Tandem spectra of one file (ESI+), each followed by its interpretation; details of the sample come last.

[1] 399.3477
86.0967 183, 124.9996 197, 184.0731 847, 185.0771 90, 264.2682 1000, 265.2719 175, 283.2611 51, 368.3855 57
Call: Likely multiply charged ion. This ion alone may not settle the call. Retention time: 579 s. Collision energy 15.

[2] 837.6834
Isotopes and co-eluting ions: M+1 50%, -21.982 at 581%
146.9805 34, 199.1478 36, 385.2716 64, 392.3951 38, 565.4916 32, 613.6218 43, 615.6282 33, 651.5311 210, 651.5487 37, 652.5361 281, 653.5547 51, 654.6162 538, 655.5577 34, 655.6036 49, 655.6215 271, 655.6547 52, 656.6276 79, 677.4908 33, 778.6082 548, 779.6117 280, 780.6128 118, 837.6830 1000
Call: Likely the lipid SM 42:1;O2 (C47H95N2O6P, [M+Na]+). Retention time: 587 s. Collision energy 15.
Peaks:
  m/z 837.6830 C47H95N2NaO6P+ (precursor)
  m/z 778.6082 C44H86NNaO6P+
  m/z 653.5547 C35H78N2O6P+
  m/z 199.1478 C15H19+

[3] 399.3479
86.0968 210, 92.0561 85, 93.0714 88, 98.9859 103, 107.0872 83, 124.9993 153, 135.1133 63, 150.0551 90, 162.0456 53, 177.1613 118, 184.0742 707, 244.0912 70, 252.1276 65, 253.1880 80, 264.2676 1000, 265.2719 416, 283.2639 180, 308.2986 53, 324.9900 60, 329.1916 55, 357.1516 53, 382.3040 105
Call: Unassigned. The spectrum may be mixed. Retention time: 596 s. Collision energy 15.

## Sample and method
Mass spectrometer: Waters SYNAPT G2-S
